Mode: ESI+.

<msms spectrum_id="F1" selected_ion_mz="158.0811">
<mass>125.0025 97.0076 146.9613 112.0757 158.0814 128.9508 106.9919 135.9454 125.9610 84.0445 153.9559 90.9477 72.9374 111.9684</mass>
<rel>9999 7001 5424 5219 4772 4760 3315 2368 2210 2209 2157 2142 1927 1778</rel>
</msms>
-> The ion is C7H12NO3+. A better scan would help confirm this. Some main peaks are unassigned, so the spectrum may be mixed. It comes off at 0.7 min.

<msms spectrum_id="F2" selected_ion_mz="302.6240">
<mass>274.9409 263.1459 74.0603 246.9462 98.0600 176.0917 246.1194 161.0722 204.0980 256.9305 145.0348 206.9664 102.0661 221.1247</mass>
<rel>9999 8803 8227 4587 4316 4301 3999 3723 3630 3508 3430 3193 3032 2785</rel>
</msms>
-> Small ions: 102.0661 C3H8N3O+, 74.0603 C3H8NO+. It comes off at 0.8 min.

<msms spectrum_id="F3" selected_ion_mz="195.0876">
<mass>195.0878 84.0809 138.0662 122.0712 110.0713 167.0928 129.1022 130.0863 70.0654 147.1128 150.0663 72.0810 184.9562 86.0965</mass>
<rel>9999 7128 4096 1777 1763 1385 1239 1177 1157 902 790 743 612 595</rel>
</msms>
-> Tentatively Cyclo(-Gly-His), O=C1CNC(=O)C(Cc2cnc[nH]2)N1 or a related isomer (C8H10N4O2, [M+H]+). Confidence 0.55. It comes off at 1.0 min.
Assigned peaks: m/z 70.0654 C4H8N+; m/z 84.0809 C5H10N+; m/z 110.0713 C5H8N3+ (C3H3NO2 lost); m/z 122.0712 C6H8N3+ (C2H3NO2 lost); m/z 138.0662 C6H8N3O+ (C2H3NO lost); m/z 150.0663 C7H8N3O+ (CH3NO lost); m/z 167.0928 C7H11N4O+ (CO lost); m/z 195.0878 C8H11N4O2+ precursor
Chance of each structure for C8H10N4O2 [M+H]+: Cyclo(-Gly-His), O=C1CNC(=O)C(Cc2cnc[nH]2)N1 (0.55); not listed (0.45)

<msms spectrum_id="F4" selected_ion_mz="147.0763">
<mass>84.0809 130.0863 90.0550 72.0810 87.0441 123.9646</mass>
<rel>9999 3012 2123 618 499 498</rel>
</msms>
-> C5H11N2O3+; most likely C5H10N2O3 as [M+H]+. No structure assigned. It comes off at 1.0 min.

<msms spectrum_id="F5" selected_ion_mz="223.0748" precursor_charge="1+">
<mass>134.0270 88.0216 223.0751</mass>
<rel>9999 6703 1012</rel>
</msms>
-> [M+H]+ of C7H14N2O4S; best candidate, uncertain: Cystathionine, NC(CCSCC(N)C(=O)O)C(=O)O. Class: Carboxylic acids and derivatives. Confidence 0.60. It comes off at 1.0 min.
Assigned peaks: m/z 88.0216 C3H6NS+; m/z 134.0270 C4H8NO2S+ (C3H7NO2 lost); m/z 223.0751 C7H15N2O4S+ precursor
Chance of each structure for C7H14N2O4S [M+H]+: Cystathionine, NC(CCSCC(N)C(=O)O)C(=O)O (0.60); not listed (0.40)

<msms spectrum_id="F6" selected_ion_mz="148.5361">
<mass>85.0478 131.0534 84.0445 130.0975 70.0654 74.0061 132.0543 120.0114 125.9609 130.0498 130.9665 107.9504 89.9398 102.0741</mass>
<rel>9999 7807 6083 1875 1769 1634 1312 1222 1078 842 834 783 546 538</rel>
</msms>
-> No confident match or formula. It comes off at 1.1 min.

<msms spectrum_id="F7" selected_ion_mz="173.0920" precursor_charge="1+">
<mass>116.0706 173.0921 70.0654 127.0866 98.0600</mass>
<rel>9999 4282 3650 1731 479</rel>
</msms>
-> Tentatively Glycyl-L-proline, NCC(=O)N1CCCC1C(=O)O or a related isomer (C7H12N2O3, [M+H]+). Confidence 0.54. It comes off at 1.2 min.
Assigned peaks: m/z 70.0654 C4H8N+; m/z 98.0600 C5H8NO+ (C2H5NO2 lost); m/z 116.0706 C5H10NO2+ (C2H3NO lost); m/z 127.0866 C6H11N2O+ (CH2O2 lost); m/z 173.0921 C7H13N2O3+ precursor
Chance of each structure for C7H12N2O3 [M+H]+: Glycyl-L-proline, NCC(=O)N1CCCC1C(=O)O (0.54); not listed (0.46)

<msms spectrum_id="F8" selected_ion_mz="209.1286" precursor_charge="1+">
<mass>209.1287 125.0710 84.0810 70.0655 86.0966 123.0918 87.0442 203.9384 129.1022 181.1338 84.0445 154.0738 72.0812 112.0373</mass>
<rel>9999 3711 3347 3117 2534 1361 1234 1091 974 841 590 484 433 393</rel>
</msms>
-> Ion formula probably C11H17N2O2+. Confidence 0.71. It comes off at 1.3 min.
Assigned peaks: m/z 70.0655 C4H8N+; m/z 72.0812 C4H10N+; m/z 84.0445 C4H6NO+; m/z 84.0810 C5H10N+; m/z 86.0966 C5H12N+; m/z 87.0442 C4H7O2+; m/z 123.0918 C7H11N2+ (C4H6O2 lost); m/z 125.0710 C6H9N2O+ (C5H8O lost); m/z 129.1022 C6H13N2O+ (C5H4O lost); m/z 154.0738 C7H10N2O2+•; m/z 181.1338 C10H17N2O+ (CO lost); m/z 209.1287 C11H17N2O2+ precursor

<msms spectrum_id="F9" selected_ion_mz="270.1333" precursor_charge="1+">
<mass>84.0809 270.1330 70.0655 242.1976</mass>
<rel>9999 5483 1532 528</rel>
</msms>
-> C13H20NO5+; most likely C13H19NO5 as [M+H]+. No structure assigned. Class: Phenols. A better scan would help confirm this. Confidence 0.86. It comes off at 1.8 min.
Assigned peaks: m/z 70.0655 C4H8N+; m/z 84.0809 C5H10N+; m/z 270.1330 C13H20NO5+ precursor

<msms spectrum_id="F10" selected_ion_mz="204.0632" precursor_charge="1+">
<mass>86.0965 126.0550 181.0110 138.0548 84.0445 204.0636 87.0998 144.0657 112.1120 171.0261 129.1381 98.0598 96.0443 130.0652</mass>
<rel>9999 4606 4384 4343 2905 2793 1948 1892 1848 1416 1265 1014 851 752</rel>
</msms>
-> The ion is C9H11NNaO3+. This ion alone may not settle the call. Some main peaks are unassigned, so the spectrum may be mixed. It comes off at 2.1 min.

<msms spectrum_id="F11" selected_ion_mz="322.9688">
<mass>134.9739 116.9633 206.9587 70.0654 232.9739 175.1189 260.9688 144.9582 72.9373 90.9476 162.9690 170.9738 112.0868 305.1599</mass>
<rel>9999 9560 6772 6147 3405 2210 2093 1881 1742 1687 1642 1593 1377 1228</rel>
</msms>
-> Likely inorganic or metal-containing ion. Confidence 0.80. It comes off at 2.6 min.

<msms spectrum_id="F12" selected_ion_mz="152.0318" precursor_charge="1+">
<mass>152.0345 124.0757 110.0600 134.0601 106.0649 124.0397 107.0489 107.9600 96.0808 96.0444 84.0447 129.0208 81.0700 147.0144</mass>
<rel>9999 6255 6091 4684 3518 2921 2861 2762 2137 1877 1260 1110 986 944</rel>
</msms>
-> The ion is C7H6NO3+. It comes off at 3.2 min.

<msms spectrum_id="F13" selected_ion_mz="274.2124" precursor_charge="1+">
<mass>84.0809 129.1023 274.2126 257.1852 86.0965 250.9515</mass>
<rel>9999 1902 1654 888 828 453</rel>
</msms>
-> Tentatively 6-amino-2-[[(2S)-2-aminoheptanoyl]amino]hexanoic acid, CCCCCC(N)C(=O)NC(CCCCN)C(=O)O or a related isomer (C13H27N3O3, [M+H]+). Class: Carboxylic acids and derivatives. Confidence 0.51. It comes off at 3.9 min.
Assigned peaks: m/z 84.0809 C5H10N+; m/z 86.0965 C5H12N+; m/z 129.1023 C6H13N2O+; m/z 257.1852 C13H25N2O3+ (NH3 lost); m/z 274.2126 C13H28N3O3+ precursor

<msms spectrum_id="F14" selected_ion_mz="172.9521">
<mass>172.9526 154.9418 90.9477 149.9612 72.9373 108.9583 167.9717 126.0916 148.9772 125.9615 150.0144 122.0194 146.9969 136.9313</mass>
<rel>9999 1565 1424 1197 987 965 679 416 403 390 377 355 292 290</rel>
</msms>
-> Reads as iron adduct ion (FeC2H3N3O3+). Confidence 0.88. It comes off at 4.6 min.

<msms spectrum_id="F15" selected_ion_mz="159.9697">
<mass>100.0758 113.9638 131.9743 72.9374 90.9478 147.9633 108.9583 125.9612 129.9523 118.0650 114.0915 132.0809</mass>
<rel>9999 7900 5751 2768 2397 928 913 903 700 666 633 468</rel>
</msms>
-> Precursor loses CO to 131.9743, CH2O2 to 113.9638. It comes off at 6.2 min.

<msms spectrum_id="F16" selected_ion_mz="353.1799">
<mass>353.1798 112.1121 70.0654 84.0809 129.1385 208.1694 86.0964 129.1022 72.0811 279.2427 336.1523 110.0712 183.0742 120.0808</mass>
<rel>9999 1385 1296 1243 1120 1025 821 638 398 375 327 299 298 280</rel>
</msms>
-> Small ions: 129.1385 C7H17N2+, 120.0808 C8H10N+, 112.1121 C7H14N+, 110.0712 C5H8N3+, 86.0964 C5H12N+, 84.0809 C5H10N+, 72.0811 C4H10N+, 70.0654 C4H8N+. Often a marker: 120.0808 (phenylalanine immonium), 110.0712 (histidine immonium), 86.0964 (leucine or isoleucine immonium); isomers are possible. Ranked ion formulas (unconfirmed): C14H26N4NaO5+ 0.36. It comes off at 7.5 min.

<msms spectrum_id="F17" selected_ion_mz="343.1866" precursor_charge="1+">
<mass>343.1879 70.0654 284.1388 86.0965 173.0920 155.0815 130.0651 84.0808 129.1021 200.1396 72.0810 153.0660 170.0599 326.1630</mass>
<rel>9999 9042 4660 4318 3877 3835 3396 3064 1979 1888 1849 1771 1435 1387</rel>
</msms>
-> Tentatively NC(N)=NCCCC1NC(=O)C(Cc2c[nH]c3ccccc23)NC1=O or a related isomer (C17H22N6O2, [M+H]+). A better scan would help confirm this. Confidence 0.54. It comes off at 7.5 min.
Assigned peaks: m/z 70.0654 C4H8N+; m/z 72.0810 C4H10N+; m/z 84.0808 C5H10N+; m/z 86.0965 C5H12N+; m/z 129.1021 C6H13N2O+; m/z 130.0651 C9H8N+; m/z 153.0660 C7H9N2O2+; m/z 155.0815 C7H11N2O2+; m/z 170.0599 C11H8NO+; m/z 200.1396 C9H18N3O2+; m/z 284.1388 C16H18N3O2+ (CH5N3 lost); m/z 326.1630 C17H20N5O2+ (NH3 lost); m/z 343.1879 C17H23N6O2+ precursor
Chance of each structure for C17H22N6O2 [M+H]+: NC(N)=NCCCC1NC(=O)C(Cc2c[nH]c3ccccc23)NC1=O (0.54); not listed (0.46)

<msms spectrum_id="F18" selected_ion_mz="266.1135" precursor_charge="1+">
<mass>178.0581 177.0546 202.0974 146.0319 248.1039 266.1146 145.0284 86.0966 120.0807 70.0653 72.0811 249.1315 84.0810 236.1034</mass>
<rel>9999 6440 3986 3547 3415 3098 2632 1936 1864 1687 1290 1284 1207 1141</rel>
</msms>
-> C12H16N3O4+; most likely C12H15N3O4 as [M+H]+. No structure assigned. A better scan would help confirm this. Confidence 0.82. It comes off at 7.7 min.
Assigned peaks: m/z 70.0653 C4H8N+; m/z 72.0811 C4H10N+; m/z 84.0810 C5H10N+; m/z 86.0966 C5H12N+; m/z 120.0807 C8H10N+; m/z 145.0284 C9H5O2+; m/z 177.0546 C10H9O3+ (C2H7N3O lost); m/z 202.0974 C11H12N3O+ (CH2O2 + H2O lost); m/z 236.1034 C11H14N3O3+ (CH2O lost); m/z 248.1039 C12H14N3O3+ (H2O lost); m/z 266.1146 C12H16N3O4+ precursor

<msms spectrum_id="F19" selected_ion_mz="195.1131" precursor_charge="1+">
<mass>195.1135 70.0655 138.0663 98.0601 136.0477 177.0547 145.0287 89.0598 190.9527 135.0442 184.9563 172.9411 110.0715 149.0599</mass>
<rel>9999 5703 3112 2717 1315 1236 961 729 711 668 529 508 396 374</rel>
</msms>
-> Tentatively O=C1C2CCCN2C(=O)C2CCCN12 or a related isomer (C10H14N2O2, [M+H]+). Confidence 0.54. It comes off at 7.7 min.
Assigned peaks: m/z 70.0655 C4H8N+; m/z 98.0601 C5H8NO+ (C5H7NO lost); m/z 135.0442 C8H7O2+ (C2H8N2 lost); m/z 149.0599 C9H9O2+ (CH6N2 lost); m/z 195.1135 C10H15N2O2+ precursor
Chance of each structure for C10H14N2O2 [M+H]+: O=C1C2CCCN2C(=O)C2CCCN12 (0.54); C=CCC1NC(=O)C2CCCN2C1=O (0.04); not listed (0.42)

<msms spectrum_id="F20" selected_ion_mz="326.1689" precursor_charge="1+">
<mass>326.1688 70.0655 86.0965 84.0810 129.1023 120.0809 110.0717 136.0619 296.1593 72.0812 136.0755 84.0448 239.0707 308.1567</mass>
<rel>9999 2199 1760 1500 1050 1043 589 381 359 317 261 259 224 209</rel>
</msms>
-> Precursor loses CH2O to 296.1593. Small ions: 129.1023 C6H13N2O+, 120.0809 C8H10N+, 86.0965 C5H12N+, 84.0810 C5H10N+, 84.0448 C4H6NO+, 72.0812 C4H10N+, 70.0655 C4H8N+. Often a marker: 120.0809 (phenylalanine immonium), 86.0965 (leucine or isoleucine immonium), 84.0810 (lysine or pipecolate immonium); isomers are possible. Ranked ion formulas (unconfirmed): C13H25N3NaO5+ 0.11. It comes off at 7.8 min.

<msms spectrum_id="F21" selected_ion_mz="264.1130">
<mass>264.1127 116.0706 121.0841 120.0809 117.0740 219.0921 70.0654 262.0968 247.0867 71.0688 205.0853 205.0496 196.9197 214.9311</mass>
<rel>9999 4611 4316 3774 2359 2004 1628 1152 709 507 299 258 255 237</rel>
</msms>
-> Ion formula probably C16H14N3O+. This ion alone may not settle the call. It comes off at 8.0 min.

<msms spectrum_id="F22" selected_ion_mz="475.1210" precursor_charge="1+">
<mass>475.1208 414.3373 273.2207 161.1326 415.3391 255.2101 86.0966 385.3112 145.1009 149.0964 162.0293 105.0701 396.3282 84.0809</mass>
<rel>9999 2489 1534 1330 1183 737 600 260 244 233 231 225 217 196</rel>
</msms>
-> Small ions: 161.1326 C12H17+, 149.0964 C10H13O+, 145.1009 C11H13+, 105.0701 C8H9+, 86.0966 C5H12N+, 84.0809 C5H10N+. Often a marker: 86.0966 (leucine or isoleucine immonium); isomers are possible. It comes off at 8.7 min.

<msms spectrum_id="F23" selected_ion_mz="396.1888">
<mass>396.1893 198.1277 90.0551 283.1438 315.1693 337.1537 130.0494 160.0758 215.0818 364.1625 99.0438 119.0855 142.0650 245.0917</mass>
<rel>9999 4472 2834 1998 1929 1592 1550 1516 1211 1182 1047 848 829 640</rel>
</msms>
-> Precursor loses CH4O to 364.1625. Small ions: 142.0650 C10H8N+, 130.0494 C5H8NO3+, 119.0855 C9H11+, 90.0551 C3H8NO2+. It comes off at 10.6 min.

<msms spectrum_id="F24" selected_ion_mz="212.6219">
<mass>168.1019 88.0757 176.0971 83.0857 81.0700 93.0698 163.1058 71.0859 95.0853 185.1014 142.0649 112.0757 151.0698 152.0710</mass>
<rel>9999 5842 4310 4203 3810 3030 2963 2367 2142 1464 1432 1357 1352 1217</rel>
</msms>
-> Unassigned. It comes off at 10.6 min.

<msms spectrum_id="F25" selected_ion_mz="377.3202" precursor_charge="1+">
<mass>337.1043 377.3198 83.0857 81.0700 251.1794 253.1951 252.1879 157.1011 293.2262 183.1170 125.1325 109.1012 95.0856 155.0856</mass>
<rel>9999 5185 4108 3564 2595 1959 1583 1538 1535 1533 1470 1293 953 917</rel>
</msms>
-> The ion is C28H41+. Confidence 0.94. It comes off at 11.7 min.
Assigned peaks: m/z 81.0700 C6H9+; m/z 83.0857 C6H11+; m/z 95.0856 C7H11+; m/z 109.1012 C8H13+; m/z 125.1325 C9H17+; m/z 155.0856 C12H11+; m/z 157.1011 C12H13+; m/z 183.1170 C14H15+; m/z 251.1794 C19H23+; m/z 252.1879 C19H24+•; m/z 253.1951 C19H25+; m/z 293.2262 C22H29+ (C6H12 lost); m/z 377.3198 C28H41+ precursor
Chance of each structure: CC(C)C(C)C=CC(C)C1CCC2C3=CC=C4C=CCCC4(C)C3=CCC21C as [M+H]+ (0.10); 1alpha-hydroxyvitamin D2, C=C1C(=CC=C2CCCC3(C)C2CCC3C(C)C=CC(C)C(C)C)CC(O)CC1O as [M+H-2H2O]+ (0.03); not listed (0.87)

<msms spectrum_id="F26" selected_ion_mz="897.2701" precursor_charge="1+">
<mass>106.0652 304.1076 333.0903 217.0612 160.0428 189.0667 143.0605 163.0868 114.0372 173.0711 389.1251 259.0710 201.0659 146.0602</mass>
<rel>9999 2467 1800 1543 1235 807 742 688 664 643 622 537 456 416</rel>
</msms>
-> Small ions: 143.0605 C9H7N2+, 106.0652 C7H8N+. It comes off at 12.3 min.

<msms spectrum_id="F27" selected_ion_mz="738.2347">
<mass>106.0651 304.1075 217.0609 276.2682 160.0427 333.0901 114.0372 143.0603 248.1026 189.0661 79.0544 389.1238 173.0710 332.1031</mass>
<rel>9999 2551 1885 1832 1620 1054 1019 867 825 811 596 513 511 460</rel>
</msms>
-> Small ions: 143.0603 C9H7N2+, 106.0651 C7H8N+, 79.0544 C6H7+. It comes off at 12.3 min.

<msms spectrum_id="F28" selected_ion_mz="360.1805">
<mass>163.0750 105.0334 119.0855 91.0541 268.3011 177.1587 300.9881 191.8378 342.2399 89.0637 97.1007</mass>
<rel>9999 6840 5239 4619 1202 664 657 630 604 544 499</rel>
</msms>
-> Tentatively Di(propylene glycol) dibenzoate, CC(COCC(C)OC(=O)c1ccccc1)OC(=O)c1ccccc1 or a related isomer (C20H22O5, [M+NH4]+). Confidence 0.65. It comes off at 12.5 min.
Assigned peaks: m/z 91.0541 C7H7+; m/z 97.1007 C7H13+; m/z 105.0334 C7H5O+; m/z 119.0855 C9H11+; m/z 163.0750 C10H11O2+
Chance of each structure for C20H22O5 [M+NH4]+: Di(propylene glycol) dibenzoate, CC(COCC(C)OC(=O)c1ccccc1)OC(=O)c1ccccc1 (0.46); 2-(2-benzoyloxypropoxy)propyl benzoate, CC(COC(=O)c1ccccc1)OCC(C)OC(=O)c1ccccc1 (0.20); 2-(1-benzoyloxypropan-2-yloxy)propyl benzoate, CC(COC(=O)c1ccccc1)OC(C)COC(=O)c1ccccc1 (0.11); 3-(3-benzoyloxypropoxy)propyl benzoate, O=C(OCCCOCCCOC(=O)c1ccccc1)c1ccccc1 (0.05); not listed (0.18)

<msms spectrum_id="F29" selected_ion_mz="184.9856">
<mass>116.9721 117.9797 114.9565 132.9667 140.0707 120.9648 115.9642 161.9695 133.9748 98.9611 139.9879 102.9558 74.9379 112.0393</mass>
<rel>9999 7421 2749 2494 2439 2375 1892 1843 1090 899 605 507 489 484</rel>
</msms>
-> Likely inorganic or metal-containing ion. Confidence 0.80. It comes off at 14.4 min.

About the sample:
Mass spectrometer: Q Exactive
Study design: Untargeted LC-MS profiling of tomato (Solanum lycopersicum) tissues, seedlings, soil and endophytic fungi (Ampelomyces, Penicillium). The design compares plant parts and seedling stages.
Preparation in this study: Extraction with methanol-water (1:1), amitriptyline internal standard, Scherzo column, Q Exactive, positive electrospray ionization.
Sample metadata: method: Scherzo column, positive ESI, Q Exactive; run type: pooled QC
Dataset: Tomato Endophyte Positive Mode
Keywords: Tomato, Endophyte
